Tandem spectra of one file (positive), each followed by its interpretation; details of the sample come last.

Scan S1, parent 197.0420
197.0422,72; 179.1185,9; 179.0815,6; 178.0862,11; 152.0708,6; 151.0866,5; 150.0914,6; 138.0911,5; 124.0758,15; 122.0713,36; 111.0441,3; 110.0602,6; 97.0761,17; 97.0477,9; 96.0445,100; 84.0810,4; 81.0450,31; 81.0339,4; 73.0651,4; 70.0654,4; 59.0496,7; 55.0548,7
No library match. No formula scored well. Fragments with one fitting formula: 81.0450 C4H5N2+, 59.0496 C3H7O+, 55.0548 C4H7+. tR 35 s.

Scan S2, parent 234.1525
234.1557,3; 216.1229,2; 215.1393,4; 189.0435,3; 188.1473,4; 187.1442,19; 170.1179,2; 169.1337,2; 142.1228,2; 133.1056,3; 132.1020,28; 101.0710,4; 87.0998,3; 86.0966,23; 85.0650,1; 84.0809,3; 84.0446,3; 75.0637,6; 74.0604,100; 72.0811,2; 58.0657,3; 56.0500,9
[M+H]+ of C10H20N2O4; a weak lead is Ile-Thr, CCC(C)C(N)C(=O)NC(C(=O)O)C(C)O or something close to it. The selected precursor is its M+1 isotope peak. (p = 0.50). tR 39 s.

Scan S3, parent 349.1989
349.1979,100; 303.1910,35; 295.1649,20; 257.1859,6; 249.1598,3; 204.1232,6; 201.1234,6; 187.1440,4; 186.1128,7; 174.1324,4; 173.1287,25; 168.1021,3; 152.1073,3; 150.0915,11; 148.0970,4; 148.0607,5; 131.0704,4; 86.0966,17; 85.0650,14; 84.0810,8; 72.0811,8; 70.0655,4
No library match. Candidate ion formulas, none certain: C15H29N2O7+ 0.31. Fragments with one fitting formula: 86.0966 C5H12N+, 84.0810 C5H10N+, 72.0811 C4H10N+. tR 34 s.

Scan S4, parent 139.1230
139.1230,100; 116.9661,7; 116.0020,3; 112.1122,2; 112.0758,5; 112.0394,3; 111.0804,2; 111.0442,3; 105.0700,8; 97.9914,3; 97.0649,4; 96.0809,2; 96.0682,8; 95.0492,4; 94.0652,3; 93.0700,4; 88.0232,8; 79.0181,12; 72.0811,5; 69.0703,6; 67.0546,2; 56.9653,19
Peaks explained: 93.0700 C7H9+, 72.0811 C4H10N+, 69.0703 C5H9+. C8H15N2+; most likely C8H14N2 as [M+H]+. No structure assigned. tR 52 s.

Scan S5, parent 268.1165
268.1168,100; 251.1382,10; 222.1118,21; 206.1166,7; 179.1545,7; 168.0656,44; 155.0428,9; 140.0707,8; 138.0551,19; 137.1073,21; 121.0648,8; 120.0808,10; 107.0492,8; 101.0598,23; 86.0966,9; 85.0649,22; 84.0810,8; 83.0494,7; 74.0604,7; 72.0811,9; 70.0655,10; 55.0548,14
Assigned ions: 168.0656 C8H10NO3+, 101.0598 C5H9O2+, 85.0649 C5H9O+. Best ion formula, uncertain: C13H18NO5+. (p = 0.53). tR 40 s.

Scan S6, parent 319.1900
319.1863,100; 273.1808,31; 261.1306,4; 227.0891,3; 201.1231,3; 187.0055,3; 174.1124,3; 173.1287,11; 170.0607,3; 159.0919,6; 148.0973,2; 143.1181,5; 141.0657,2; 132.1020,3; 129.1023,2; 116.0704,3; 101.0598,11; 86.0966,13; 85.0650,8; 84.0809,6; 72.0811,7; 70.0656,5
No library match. No formula scored well. Fragments with one fitting formula: 159.0919 C10H11N2+, 86.0966 C5H12N+, 72.0811 C4H10N+. tR 41 s.

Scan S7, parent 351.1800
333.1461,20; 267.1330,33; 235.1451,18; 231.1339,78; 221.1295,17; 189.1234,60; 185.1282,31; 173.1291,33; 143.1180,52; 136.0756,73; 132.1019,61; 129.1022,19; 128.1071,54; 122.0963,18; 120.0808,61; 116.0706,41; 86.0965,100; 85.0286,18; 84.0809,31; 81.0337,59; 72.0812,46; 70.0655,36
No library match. No formula scored well. Fragments with one fitting formula: 120.0808 C8H10N+, 86.0965 C5H12N+, 72.0812 C4H10N+. tR 47 s.

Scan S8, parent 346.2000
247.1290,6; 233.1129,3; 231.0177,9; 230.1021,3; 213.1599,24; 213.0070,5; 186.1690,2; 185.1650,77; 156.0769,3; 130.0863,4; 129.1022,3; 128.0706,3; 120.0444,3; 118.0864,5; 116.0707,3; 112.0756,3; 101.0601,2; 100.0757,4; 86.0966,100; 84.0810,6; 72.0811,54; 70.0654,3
Assigned ions: 247.1290 C10H19N2O5+, 213.1599 C11H21N2O2+, 185.1650 C10H21N2O+, 86.0966 C5H12N+, 84.0810 C5H10N+, 72.0811 C4H10N+. C15H28N3O6+; most likely C15H27N3O6 as [M+H]+. No structure assigned. (p = 0.96). tR 39 s.
Ranked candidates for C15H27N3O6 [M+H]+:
Val-Leu-Asp, CC(C)CC(NC(=O)C(N)C(C)C)C(=O)NC(CC(=O)O)C(=O)O 0.11
Val-Ile-Asp, CCC(C)C(NC(=O)C(N)C(C)C)C(=O)NC(CC(=O)O)C(=O)O 0.05
Leu-Val-Asp, CC(C)CC(N)C(=O)NC(C(=O)NC(CC(=O)O)C(=O)O)C(C)C 0.03
none of these 0.81

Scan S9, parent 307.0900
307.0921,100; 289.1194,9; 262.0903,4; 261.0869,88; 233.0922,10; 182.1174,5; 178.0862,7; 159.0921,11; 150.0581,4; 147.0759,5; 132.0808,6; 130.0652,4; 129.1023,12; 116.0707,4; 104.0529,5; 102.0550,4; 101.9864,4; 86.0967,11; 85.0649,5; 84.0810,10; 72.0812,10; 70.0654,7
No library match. No formula scored well. Fragments with one fitting formula: 86.0967 C5H12N+, 84.0810 C5H10N+, 72.0812 C4H10N+. tR 52 s.

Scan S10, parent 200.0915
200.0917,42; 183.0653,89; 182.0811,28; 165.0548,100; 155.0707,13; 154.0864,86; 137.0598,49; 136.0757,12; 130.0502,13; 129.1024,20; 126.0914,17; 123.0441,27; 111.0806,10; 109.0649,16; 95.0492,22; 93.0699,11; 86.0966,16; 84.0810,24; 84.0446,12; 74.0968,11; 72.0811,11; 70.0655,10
Best ion formula, uncertain: C9H14NO4+. A better scan would help confirm this. (p = 0.87). tR 49 s.

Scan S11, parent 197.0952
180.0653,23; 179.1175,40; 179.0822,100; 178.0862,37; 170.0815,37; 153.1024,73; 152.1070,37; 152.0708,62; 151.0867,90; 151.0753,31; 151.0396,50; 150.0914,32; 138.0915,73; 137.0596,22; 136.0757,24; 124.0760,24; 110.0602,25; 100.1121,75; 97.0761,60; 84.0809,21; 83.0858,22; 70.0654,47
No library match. No formula scored well. Fragments with one fitting formula: 100.1121 C6H14N+, 83.0858 C6H11+. tR 49 s.

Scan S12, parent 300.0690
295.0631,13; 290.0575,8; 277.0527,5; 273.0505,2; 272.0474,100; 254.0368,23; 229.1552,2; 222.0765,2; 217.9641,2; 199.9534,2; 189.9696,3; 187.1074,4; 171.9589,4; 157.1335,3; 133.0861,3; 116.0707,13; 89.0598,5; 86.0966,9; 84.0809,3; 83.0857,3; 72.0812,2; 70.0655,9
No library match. No formula scored well. Fragments with one fitting formula: 116.0707 C5H10NO2+, 86.0966 C5H12N+, 70.0655 C4H8N+. tR 50 s.

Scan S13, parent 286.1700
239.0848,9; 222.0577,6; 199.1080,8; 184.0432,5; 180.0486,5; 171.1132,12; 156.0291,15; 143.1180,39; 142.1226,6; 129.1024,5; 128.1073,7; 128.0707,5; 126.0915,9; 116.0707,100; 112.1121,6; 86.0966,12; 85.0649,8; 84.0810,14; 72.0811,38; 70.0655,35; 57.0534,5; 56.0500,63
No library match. No formula scored well. Fragments with one fitting formula: 72.0811 C4H10N+, 70.0655 C4H8N+, 56.0500 C3H6N+. tR 41 s.

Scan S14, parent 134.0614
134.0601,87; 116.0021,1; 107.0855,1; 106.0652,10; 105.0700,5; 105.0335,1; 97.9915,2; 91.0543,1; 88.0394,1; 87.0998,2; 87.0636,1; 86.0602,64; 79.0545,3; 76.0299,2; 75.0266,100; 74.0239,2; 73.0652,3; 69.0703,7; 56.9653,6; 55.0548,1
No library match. No formula scored well. Fragments with one fitting formula: 106.0652 C7H8N+, 69.0703 C5H9+. tR 45 s.

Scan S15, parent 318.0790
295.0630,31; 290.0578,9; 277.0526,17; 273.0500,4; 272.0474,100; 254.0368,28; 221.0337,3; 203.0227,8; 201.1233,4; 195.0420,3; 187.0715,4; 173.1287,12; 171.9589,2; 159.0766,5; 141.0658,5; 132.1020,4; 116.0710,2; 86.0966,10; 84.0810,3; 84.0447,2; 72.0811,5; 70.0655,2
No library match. No formula scored well. Fragments with one fitting formula: 141.0658 C6H9N2O2+, 86.0966 C5H12N+, 72.0811 C4H10N+. tR 50 s.

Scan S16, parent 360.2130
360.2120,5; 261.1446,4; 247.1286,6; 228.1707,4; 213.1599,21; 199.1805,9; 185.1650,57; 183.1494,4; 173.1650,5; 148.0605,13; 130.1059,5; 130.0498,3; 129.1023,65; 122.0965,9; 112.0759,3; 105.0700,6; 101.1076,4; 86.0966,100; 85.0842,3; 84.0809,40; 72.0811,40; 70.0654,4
Peaks explained: 185.1650 C10H21N2O+, 129.1023 C6H13N2O+, 86.0966 C5H12N+, 84.0809 C5H10N+. [M+H]+ of C16H29N3O6; a weak lead is Leu-Val-Glu, CC(C)CC(N)C(=O)NC(C(=O)NC(CCC(=O)O)C(=O)O)C(C)C or something close to it. (p = 0.51). tR 41 s.
Ranked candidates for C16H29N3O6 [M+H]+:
Val-Ile-Glu, CCC(C)C(NC(=O)C(N)C(C)C)C(=O)NC(CCC(=O)O)C(=O)O 0.06
Leu-Val-Glu, CC(C)CC(N)C(=O)NC(C(=O)NC(CCC(=O)O)C(=O)O)C(C)C 0.04
Ile-Val-Glu, CCC(C)C(N)C(=O)NC(C(=O)NC(CCC(=O)O)C(=O)O)C(C)C 0.04
none of these 0.86

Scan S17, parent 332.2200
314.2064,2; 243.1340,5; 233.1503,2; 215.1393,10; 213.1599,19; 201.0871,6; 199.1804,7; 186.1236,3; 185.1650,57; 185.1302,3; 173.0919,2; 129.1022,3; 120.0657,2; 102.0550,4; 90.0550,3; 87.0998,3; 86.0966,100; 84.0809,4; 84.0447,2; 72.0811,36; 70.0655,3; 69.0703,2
Fragments: 215.1393 C10H19N2O3+, 213.1599 C11H21N2O2+, 199.1804 C11H23N2O+, 185.1650 C10H21N2O+, 86.0966 C5H12N+, 72.0811 C4H10N+. C15H30N3O5+; most likely C15H29N3O5 as [M+H]+. No structure assigned. Class: Polypeptides. (p = 0.96). tR 44 s.
Ranked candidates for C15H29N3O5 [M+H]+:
Ile-Ile-Ser, CCC(C)C(N)C(=O)NC(C(=O)NC(CO)C(=O)O)C(C)CC 0.09
Ile-Leu-Ser, CCC(C)C(N)C(=O)NC(CC(C)C)C(=O)NC(CO)C(=O)O 0.08
Leu-Ile-Ser, CCC(C)C(NC(=O)C(N)CC(C)C)C(=O)NC(CO)C(=O)O 0.07
Leu-Leu-Ser, CC(C)CC(N)C(=O)NC(CC(C)C)C(=O)NC(CO)C(=O)O 0.05
none of these 0.71

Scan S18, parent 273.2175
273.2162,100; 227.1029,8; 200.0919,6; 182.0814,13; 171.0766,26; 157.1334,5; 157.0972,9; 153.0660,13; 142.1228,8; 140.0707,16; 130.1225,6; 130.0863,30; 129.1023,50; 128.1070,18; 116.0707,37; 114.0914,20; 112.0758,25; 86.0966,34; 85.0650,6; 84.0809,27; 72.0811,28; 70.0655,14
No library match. Candidate ion formulas, none certain: C14H29N2O3+ 0.26. Fragments with one fitting formula: 116.0707 C5H10NO2+, 86.0966 C5H12N+, 72.0811 C4H10N+. tR 44 s.

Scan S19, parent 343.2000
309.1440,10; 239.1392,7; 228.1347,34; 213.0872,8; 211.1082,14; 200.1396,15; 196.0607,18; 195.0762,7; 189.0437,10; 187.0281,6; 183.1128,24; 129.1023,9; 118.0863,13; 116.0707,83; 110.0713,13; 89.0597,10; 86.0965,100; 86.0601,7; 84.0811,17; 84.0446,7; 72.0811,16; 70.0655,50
Assigned ions: 116.0707 C5H10NO2+, 86.0965 C5H12N+, 70.0655 C4H8N+. [M+H]+ of C15H26N4O5; a weak lead is Leu-Asn-Pro, CC(C)CC(N)C(=O)NC(CC(N)=O)C(=O)N1CCCC1C(=O)O or something close to it. (p = 0.51). tR 47 s.
Ranked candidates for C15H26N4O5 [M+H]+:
Leu-Asn-Pro, CC(C)CC(N)C(=O)NC(CC(N)=O)C(=O)N1CCCC1C(=O)O 0.12
Ile-Asn-Pro, CCC(C)C(N)C(=O)NC(CC(N)=O)C(=O)N1CCCC1C(=O)O 0.06
none of these 0.82

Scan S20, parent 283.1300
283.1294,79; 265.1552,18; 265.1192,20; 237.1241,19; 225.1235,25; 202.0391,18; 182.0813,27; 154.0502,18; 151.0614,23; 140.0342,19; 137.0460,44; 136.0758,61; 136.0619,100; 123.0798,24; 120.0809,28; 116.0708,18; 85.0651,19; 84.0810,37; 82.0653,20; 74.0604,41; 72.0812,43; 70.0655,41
Fragments: 136.0758 C8H10NO+, 120.0809 C8H10N+, 84.0810 C5H10N+, 74.0604 C3H8NO+, 72.0812 C4H10N+, 70.0655 C4H8N+. Best ion formula, uncertain: C13H19N2O5+. (p = 0.55). tR 34 s.
Ranked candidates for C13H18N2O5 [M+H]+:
Thr-Tyr, CC(O)C(N)C(=O)NC(Cc1ccc(O)cc1)C(=O)O 0.14
none of these 0.86

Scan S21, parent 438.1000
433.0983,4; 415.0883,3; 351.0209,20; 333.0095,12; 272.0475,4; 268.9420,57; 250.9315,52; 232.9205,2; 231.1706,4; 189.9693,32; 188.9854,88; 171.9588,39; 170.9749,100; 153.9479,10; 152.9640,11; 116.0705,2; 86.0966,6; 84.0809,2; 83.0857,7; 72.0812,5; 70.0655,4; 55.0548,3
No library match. No formula scored well. Fragments with one fitting formula: 86.0966 C5H12N+, 83.0857 C6H11+, 72.0812 C4H10N+. tR 51 s.

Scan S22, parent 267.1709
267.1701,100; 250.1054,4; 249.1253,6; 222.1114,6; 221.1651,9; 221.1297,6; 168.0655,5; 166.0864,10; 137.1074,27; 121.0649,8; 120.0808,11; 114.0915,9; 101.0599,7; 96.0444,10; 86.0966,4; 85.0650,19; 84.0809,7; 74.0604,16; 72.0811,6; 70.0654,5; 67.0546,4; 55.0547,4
Peaks explained: 166.0864 C9H12NO2+, 137.1074 C8H13N2+, 120.0808 C8H10N+, 96.0444 C5H6NO+, 85.0650 C5H9O+, 74.0604 C3H8NO+. C14H23N2O3+; most likely C14H22N2O3 as [M+H]+. No structure assigned. (p = 0.84). tR 43 s.

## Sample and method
Source: Homo sapiens
Acquired on: Q Exactive
Sample: extract: ethanol-water (9:1); method: C18 positive ESI, Q Exactive; clinical group: healthy; material: feces
Dataset: Amerindians UrbanizationGradient
MassIVE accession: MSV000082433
